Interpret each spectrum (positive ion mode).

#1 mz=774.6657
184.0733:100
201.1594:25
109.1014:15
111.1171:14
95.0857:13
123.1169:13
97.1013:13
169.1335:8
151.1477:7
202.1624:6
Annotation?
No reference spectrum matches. No formula scored well. Small ions: 123.1169 C9H15+, 111.1171 C8H15+, 109.1014 C8H13+, 97.1013 C7H13+, 95.0857 C7H11+. tR 4164 s.

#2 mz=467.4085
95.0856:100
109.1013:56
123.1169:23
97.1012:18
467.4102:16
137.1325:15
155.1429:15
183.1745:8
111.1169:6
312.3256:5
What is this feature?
Best ion formula, uncertain: C29H55O4+. Class: Glycerolipids. Possibly formed in the source. tR 4134 s.
Peaks:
- 95.0856: C7H11+
- 97.1012: C7H13+
- 109.1013: C8H13+
- 111.1169: C8H15+
- 123.1169: C9H15+
- 137.1325: C10H17+
- 155.1429: C10H19O+
- 183.1745: C12H23O+
- 467.4102: precursor

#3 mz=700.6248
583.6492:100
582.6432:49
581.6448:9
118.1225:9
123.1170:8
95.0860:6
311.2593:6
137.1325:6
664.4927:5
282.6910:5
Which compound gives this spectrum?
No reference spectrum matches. No formula scored well. Small ions: 137.1325 C10H17+, 123.1170 C9H15+, 118.1225 C6H16NO+, 95.0860 C7H11+. tR 4182 s.

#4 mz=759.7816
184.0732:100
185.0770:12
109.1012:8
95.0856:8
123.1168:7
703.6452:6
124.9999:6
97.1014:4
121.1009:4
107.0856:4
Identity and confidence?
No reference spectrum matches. No formula scored well. Small ions: 123.1168 C9H15+, 109.1012 C8H13+, 95.0856 C7H11+. tR 4146 s.

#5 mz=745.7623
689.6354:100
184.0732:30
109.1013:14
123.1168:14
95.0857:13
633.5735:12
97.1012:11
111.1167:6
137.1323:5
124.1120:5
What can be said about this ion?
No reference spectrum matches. No formula scored well. Small ions: 123.1168 C9H15+, 111.1167 C8H15+, 109.1013 C8H13+, 97.1012 C7H13+, 95.0857 C7H11+. tR 4149 s.

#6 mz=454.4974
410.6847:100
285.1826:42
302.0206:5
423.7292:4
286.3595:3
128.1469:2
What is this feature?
Best ion formula, uncertain: C30H64NO+. tR 4140 s.

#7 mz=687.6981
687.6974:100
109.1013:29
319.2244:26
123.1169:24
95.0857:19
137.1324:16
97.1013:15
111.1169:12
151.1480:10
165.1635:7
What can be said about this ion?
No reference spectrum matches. No formula scored well. Small ions: 165.1635 C12H21+, 151.1480 C11H19+, 137.1324 C10H17+, 123.1169 C9H15+, 111.1169 C8H15+, 109.1013 C8H13+, 97.1013 C7H13+, 95.0857 C7H11+. tR 4125 s.

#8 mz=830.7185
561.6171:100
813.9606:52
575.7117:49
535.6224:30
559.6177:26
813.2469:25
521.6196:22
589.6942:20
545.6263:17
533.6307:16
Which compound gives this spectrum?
Composition C52H96NO6+; not identified further. This scan alone may not settle the call. tR 4152 s.

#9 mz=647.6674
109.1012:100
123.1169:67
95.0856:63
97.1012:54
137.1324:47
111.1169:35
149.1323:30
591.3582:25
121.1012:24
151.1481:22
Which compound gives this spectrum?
C44H87O2+; most likely C44H86O2 as [M+H]+. No structure assigned. tR 4123 s.
Peaks:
- 95.0856: C7H11+
- 97.1012: C7H13+
- 109.1012: C8H13+
- 111.1169: C8H15+
- 121.1012: C9H13+
- 123.1169: C9H15+
- 137.1324: C10H17+
- 149.1323: C11H17+
- 151.1481: C11H19+

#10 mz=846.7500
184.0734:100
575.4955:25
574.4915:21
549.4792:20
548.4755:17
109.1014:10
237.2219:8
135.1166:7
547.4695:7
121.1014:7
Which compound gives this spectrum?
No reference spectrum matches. No formula scored well. Small ions: 135.1166 C10H15+, 121.1014 C9H13+, 109.1014 C8H13+. tR 4151 s.

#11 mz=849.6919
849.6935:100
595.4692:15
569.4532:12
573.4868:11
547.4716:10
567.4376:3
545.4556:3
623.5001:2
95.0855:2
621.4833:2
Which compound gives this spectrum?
Best ion formula, uncertain: C53H94NaO6+. tR 4162 s.
Peaks:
- 95.0855: C7H11+
- 621.4833: C39H66NaO4+
- 849.6935: precursor

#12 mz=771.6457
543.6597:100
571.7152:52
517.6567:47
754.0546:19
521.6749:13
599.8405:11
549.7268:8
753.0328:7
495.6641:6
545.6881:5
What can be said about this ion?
Composition C47H88NaO6+; not identified further. This scan alone may not settle the call. tR 4131 s.

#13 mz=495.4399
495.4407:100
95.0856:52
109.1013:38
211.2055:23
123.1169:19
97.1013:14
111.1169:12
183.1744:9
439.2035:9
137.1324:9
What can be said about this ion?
Best ion formula, uncertain: C31H59O4+. tR 4126 s.
Peaks:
- 95.0856: C7H11+
- 97.1013: C7H13+
- 109.1013: C8H13+
- 111.1169: C8H15+
- 123.1169: C9H15+
- 137.1324: C10H17+
- 183.1744: C12H23O+
- 211.2055: C14H27O+
- 495.4407: precursor

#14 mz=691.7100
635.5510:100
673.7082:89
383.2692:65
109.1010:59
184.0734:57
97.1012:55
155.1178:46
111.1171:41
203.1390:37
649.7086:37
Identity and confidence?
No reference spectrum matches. No formula scored well. Small ions: 111.1171 C8H15+, 109.1010 C8H13+, 97.1012 C7H13+. tR 4145 s.

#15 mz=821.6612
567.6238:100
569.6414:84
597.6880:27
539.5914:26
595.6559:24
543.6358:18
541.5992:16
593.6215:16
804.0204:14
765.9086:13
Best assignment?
Composition C51H90NaO6+; not identified further. This scan alone may not settle the call. tR 4123 s.

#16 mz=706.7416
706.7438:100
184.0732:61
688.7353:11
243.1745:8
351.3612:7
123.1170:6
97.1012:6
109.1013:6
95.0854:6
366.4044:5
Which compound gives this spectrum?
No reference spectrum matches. No formula scored well. Neutral losses: H2O to 688.7353. Small ions: 123.1170 C9H15+, 109.1013 C8H13+, 97.1012 C7H13+, 95.0854 C7H11+. tR 4177 s.

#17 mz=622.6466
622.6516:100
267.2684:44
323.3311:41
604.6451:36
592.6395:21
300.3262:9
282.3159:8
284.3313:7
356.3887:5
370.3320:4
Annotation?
C41H84NO2+; most likely C41H83NO2 as [M+H]+. No structure assigned. tR 4143 s.
Peaks:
- 267.2684: C18H35O+
- 282.3159: C19H40N+
- 284.3313: C19H42N+
- 300.3262: C19H42NO+
- 323.3311: C22H43O+
- 356.3887: C23H50NO+
- 592.6395: C40H82NO+
- 622.6516: precursor

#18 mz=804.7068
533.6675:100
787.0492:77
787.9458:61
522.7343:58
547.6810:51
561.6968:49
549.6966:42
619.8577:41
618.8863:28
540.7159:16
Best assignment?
Composition C50H94NO6+; not identified further. This scan alone may not settle the call. tR 4120 s.

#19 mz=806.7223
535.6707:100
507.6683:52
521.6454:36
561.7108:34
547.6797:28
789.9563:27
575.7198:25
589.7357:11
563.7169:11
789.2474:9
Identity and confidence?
Best ion formula, uncertain: C50H96NO6+. tR 4162 s.

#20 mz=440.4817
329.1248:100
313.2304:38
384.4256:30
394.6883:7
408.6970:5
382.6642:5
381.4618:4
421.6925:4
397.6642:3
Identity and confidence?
Composition C29H62NO+; not identified further. This scan alone may not settle the call. tR 4127 s.

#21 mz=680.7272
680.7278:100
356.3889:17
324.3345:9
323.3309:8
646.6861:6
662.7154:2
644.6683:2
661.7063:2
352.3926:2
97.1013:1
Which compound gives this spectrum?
Likely inorganic or metal-containing ion. This scan alone may not settle the call. tR 4148 s.

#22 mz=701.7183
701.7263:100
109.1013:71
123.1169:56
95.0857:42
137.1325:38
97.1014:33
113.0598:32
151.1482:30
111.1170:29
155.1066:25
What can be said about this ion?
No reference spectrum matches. Formula candidates: C48H93O2+ (100% of fragment height). If C48H93O2+: assigned ions: 155.1066 C9H15O2+, 151.1482 C11H19+, 137.1325 C10H17+, 123.1169 C9H15+, 113.0598 C6H9O2+, 111.1170 C8H15+, 109.1013 C8H13+, 97.1014 C7H13+, 95.0857 C7H11+. tR 4153 s.

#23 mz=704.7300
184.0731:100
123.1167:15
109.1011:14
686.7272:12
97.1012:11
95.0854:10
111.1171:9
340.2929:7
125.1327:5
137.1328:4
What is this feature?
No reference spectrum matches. No formula scored well. Small ions: 125.1327 C9H17+, 123.1167 C9H15+, 111.1171 C8H15+, 109.1011 C8H13+, 97.1012 C7H13+, 95.0854 C7H11+. tR 4144 s.

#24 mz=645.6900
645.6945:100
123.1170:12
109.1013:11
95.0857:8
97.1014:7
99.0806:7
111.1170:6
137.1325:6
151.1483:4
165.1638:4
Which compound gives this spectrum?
Best ion formula, uncertain: C45H89O+. tR 4123 s.
Peaks:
- 95.0857: C7H11+
- 97.1014: C7H13+
- 99.0806: C6H11O+
- 109.1013: C8H13+
- 111.1170: C8H15+
- 123.1170: C9H15+
- 137.1325: C10H17+
- 151.1483: C11H19+
- 165.1638: C12H21+
- 645.6945: precursor

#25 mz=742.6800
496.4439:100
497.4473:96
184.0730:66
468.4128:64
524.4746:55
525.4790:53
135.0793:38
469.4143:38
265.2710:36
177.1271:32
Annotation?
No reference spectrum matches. No formula scored well. tR 4127 s.

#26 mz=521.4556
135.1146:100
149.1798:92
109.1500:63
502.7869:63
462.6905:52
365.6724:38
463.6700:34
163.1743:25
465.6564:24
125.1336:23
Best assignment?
Best ion formula, uncertain: C33H61O4+. tR 4131 s.

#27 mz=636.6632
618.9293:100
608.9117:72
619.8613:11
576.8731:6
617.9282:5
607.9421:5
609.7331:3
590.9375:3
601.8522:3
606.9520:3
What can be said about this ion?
Composition C42H86NO2+; not identified further. This scan alone may not settle the call. tR 4118 s.

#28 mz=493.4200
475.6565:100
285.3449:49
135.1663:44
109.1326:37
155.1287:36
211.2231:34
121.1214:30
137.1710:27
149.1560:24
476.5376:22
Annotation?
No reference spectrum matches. No formula scored well. Small ions: 155.1287 C7H15N4+. tR 4137 s.

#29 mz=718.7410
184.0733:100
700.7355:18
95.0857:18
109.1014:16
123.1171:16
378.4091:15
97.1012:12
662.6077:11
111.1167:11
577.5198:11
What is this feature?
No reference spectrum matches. No formula scored well. Neutral losses: H2O to 700.7355. Small ions: 123.1171 C9H15+, 111.1167 C8H15+, 109.1014 C8H13+, 97.1012 C7H13+, 95.0857 C7H11+. tR 4168 s.

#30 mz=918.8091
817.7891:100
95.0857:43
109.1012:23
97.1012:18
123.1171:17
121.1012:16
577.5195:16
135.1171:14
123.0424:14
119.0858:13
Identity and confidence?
Best ion formula, uncertain: C57H108NO7+. tR 4120 s.
Peaks:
- 95.0857: C7H11+
- 97.1012: C7H13+
- 109.1012: C8H13+
- 119.0858: C9H11+
- 121.1012: C9H13+
- 123.1171: C9H15+
- 135.1171: C10H15+
- 577.5195: C37H69O4+

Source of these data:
Source: Homo sapiens
MS platform: LTQ Orbitrap Velos
Time: 48 h
Treatment: icMERS-CoV infection
Material: primary human airway epithelial cells
Method: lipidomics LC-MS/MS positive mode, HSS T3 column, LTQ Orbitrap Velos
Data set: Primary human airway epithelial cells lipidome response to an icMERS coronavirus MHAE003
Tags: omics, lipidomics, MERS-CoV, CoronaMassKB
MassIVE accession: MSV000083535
